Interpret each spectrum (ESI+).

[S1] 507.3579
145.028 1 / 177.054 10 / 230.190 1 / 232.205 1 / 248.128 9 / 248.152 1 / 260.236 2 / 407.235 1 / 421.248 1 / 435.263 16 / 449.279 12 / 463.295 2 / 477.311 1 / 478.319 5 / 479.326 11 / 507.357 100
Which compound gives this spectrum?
Ion formula probably C32H47N2O3+. This ion alone may not settle the call. RT = 6.7 min.
Annotated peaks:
507.357 C32H47N2O3+ precursor
479.326 C30H43N2O3+
478.319 C30H42N2O3+•
477.311 C30H41N2O3+
463.295 C29H39N2O3+
449.279 C28H37N2O3+
435.263 C27H35N2O3+
260.236 C18H30N+
248.128 C14H18NO3+
232.205 C16H26N+
230.190 C16H24N+

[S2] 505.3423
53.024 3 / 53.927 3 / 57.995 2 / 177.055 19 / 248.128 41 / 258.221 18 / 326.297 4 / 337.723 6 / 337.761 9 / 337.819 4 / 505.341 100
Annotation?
Ion formula probably C32H45N2O3+. RT = 6.7 min.
Annotated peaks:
505.341 C32H45N2O3+ precursor
258.221 C18H28N+
248.128 C14H18NO3+

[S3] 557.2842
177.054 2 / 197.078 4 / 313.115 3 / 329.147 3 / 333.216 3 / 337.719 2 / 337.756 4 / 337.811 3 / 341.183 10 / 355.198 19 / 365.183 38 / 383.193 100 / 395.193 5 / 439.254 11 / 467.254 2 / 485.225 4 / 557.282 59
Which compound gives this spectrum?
Ion formula probably C28H42N2NaO8+. This ion alone may not settle the call. RT = 6.8 min.
Annotated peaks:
557.282 C28H42N2NaO8+ precursor
485.225 C24H34N2NaO7+
395.193 C21H28N2NaO4+
383.193 C20H28N2NaO4+
365.183 C20H26N2NaO3+
355.198 C19H28N2NaO3+
341.183 C18H26N2NaO3+

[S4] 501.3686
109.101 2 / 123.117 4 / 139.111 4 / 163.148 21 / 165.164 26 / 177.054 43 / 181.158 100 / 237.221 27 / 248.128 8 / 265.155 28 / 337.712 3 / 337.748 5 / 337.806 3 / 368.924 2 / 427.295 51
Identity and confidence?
Candidate ion formulas, none certain: C30H49N2O4+, score 0.77. Under C30H49N2O4+: peaks explained: 427.295 C26H39N2O3+, 265.155 C14H21N2O3+, 248.128 C14H18NO3+, 237.221 C16H29O+, 181.158 C12H21O+, 165.164 C12H21+, 163.148 C12H19+. RT = 6.8 min

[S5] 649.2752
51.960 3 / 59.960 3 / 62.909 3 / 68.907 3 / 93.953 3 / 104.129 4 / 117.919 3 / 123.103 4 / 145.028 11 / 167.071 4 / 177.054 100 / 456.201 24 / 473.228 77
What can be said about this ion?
Candidate ion formulas, none certain: C35H41N2O10+, score 0.29. RT = 6.9 min

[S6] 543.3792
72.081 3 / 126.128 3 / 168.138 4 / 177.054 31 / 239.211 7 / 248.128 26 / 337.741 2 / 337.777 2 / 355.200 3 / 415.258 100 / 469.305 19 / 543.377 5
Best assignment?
Ion formula probably C32H51N2O5+. RT = 6.9 min.
Annotated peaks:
543.377 C32H51N2O5+ precursor
469.305 C28H41N2O4+
415.258 C24H35N2O4+
248.128 C14H18NO3+
239.211 C14H27N2O+

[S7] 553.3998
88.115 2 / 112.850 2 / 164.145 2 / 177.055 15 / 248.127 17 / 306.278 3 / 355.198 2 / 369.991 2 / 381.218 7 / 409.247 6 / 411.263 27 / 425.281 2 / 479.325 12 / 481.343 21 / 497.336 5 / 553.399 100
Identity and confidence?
Ion formula probably C34H53N2O4+. RT = 7.2 min.
Annotated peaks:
553.399 C34H53N2O4+ precursor
497.336 C30H45N2O4+
481.343 C30H45N2O3+
479.325 C30H43N2O3+
425.281 C26H37N2O3+
411.263 C25H35N2O3+
409.247 C25H33N2O3+
381.218 C23H29N2O3+
306.278 C20H36NO+
248.127 C14H18NO3+

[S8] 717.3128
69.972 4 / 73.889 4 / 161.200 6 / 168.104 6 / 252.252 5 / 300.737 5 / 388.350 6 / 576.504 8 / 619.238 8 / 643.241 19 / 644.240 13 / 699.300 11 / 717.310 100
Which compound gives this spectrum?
Candidate ion formulas, none certain: C38H45N4O10+, score 0.18. RT = 7.2 min

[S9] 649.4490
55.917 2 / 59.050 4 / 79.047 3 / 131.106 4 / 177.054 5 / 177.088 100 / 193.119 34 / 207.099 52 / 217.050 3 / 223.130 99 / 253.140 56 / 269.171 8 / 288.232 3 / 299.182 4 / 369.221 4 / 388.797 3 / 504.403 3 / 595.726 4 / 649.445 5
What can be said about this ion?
Candidate ion formulas, none certain: C32H66NaO11+, score 0.51. The first would be C32H66O11 as [M+Na]+. Under C32H66NaO11+: main product ions: 269.171 C13H26NaO4+, 131.106 C7H15O2+. RT = 7.3 min

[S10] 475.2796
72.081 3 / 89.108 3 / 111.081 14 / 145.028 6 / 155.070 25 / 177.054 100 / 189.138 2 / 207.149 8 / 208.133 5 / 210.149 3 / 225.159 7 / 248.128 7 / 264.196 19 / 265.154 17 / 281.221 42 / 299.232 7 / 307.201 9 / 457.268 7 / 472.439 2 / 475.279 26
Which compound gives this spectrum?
Ion formula probably C26H39N2O6+. RT = 7.4 min.
Annotated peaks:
475.279 C26H39N2O6+ precursor
457.268 C26H37N2O5+
307.201 C17H27N2O3+
299.232 C16H31N2O3+
281.221 C16H29N2O2+
265.154 C14H21N2O3+
264.196 C16H26NO2+
248.128 C14H18NO3+
225.159 C12H21N2O2+
208.133 C12H18NO2+
207.149 C12H19N2O+
155.070 C8H11O3+
145.028 C9H5O2+
111.081 C7H11O+

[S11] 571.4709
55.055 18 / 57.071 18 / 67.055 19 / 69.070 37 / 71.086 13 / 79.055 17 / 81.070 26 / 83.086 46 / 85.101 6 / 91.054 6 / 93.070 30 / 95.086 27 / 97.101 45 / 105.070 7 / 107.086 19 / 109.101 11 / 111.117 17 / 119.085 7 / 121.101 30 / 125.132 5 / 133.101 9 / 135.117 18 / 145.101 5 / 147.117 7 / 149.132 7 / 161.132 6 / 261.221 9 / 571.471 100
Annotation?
Ion formula probably C37H63O4+. RT = 7.6 min.
Annotated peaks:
571.471 C37H63O4+ precursor
261.221 C18H29O+
161.132 C12H17+
149.132 C11H17+
147.117 C11H15+
145.101 C11H13+
135.117 C10H15+
133.101 C10H13+
125.132 C9H17+
121.101 C9H13+
119.085 C9H11+
111.117 C8H15+
109.101 C8H13+
107.086 C8H11+
105.070 C8H9+
97.101 C7H13+
95.086 C7H11+
93.070 C7H9+
91.054 C7H7+
85.101 C6H13+
83.086 C6H11+
81.070 C6H9+
79.055 C6H7+
71.086 C5H11+
69.070 C5H9+
67.055 C5H7+
57.071 C4H9+
55.055 C4H7+

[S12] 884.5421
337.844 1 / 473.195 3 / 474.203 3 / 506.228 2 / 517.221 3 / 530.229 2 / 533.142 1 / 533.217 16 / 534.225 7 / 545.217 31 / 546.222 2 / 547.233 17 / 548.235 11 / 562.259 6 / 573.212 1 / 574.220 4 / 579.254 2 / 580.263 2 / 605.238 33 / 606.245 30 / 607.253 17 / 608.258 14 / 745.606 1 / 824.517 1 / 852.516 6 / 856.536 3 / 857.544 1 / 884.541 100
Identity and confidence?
Ion formula probably C55H71N4O6+. The selected precursor is its M+1 isotope peak. RT = 7.7 min

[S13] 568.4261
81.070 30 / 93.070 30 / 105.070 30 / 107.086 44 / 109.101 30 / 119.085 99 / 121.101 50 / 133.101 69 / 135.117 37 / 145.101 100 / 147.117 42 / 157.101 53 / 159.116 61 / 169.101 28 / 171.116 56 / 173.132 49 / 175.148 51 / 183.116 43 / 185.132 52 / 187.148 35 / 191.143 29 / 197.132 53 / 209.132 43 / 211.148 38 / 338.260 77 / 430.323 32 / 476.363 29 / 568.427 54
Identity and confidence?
By mass alone: 173.132 C13H17+, 171.116 C13H15+, 169.101 C13H13+, 159.116 C12H15+, 157.101 C12H13+, 147.117 C11H15+, 145.101 C11H13+, 135.117 C10H15+, 133.101 C10H13+, 121.101 C9H13+, 119.085 C9H11+, 109.101 C8H13+, 107.086 C8H11+, 105.070 C8H9+, 93.070 C7H9+, 81.070 C6H9+. Candidate ion formulas, none certain: C38H54N3O+, score 0.31. RT = 8.0 min

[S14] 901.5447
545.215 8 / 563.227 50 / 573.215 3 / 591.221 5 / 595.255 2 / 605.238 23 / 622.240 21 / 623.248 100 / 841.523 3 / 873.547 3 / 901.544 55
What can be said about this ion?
Tentatively C=CC1=C(C)C2=NC1=CC1=NC(=C(CC)C1=CO)C=c1[nH]c3c(c1C)C(=O)C(O)(C(=O)OC)C=3C1=NC(=C2)C(C)C1CCC(=O)OCC=C(C)CCCC(C)CCCC(C)CCCC(C)C or a related isomer (C55H72N4O7, [M+H]+). RT = 8.0 min.
Annotated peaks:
901.544 C55H73N4O7+ precursor
623.248 C35H35N4O7+
622.240 C35H34N4O7+•
605.238 C35H33N4O6+
563.227 C33H31N4O5+
Ranked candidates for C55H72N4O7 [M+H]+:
C=CC1=C(C)C2=NC1=CC1=NC(=C(CC)C1=CO)C=c1[nH]c3c(c1C)C(=O)C(O)(C(=O)OC)C=3C1=NC(=C2)C(C)C1CCC(=O)OCC=C(C)CCCC(C)CCCC(C)CCCC(C)C (51%)
other (49%)

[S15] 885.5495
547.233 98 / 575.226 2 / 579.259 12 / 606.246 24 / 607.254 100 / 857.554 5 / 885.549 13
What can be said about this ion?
Tentatively Pheophytin-b, C=Cc1c(C)c2cc3nc(c4c5[nH]c(cc6nc(cc1[nH]2)C(C=O)=C6CC)c(C)c5C(=O)C4C(=O)OC)C(CCC(=O)OCC=C(C)CCCC(C)CCCC(C)CCCC(C)C)C3C or a related isomer (C55H72N4O6, [M+H]+). Likely class: Tetrapyrroles and derivatives. RT = 8.0 min.
Annotated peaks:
885.549 C55H73N4O6+ precursor
857.554 C54H73N4O5+
607.254 C35H35N4O6+
606.246 C35H34N4O6+•
579.259 C34H35N4O5+
547.233 C33H31N4O4+
Ranked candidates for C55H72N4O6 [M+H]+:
Pheophytin-b, C=Cc1c(C)c2cc3nc(c4c5[nH]c(cc6nc(cc1[nH]2)C(C=O)=C6CC)c(C)c5C(=O)C4C(=O)OC)C(CCC(=O)OCC=C(C)CCCC(C)CCCC(C)CCCC(C)C)C3C (67%)
other (33%)

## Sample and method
Source: Nandina domestica
MS platform: Orbitrap Fusion
Study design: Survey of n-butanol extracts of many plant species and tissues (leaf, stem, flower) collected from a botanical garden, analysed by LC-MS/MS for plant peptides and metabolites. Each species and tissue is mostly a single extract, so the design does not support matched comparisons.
Material: stem
Setting: botanical garden, adult live plants
Title: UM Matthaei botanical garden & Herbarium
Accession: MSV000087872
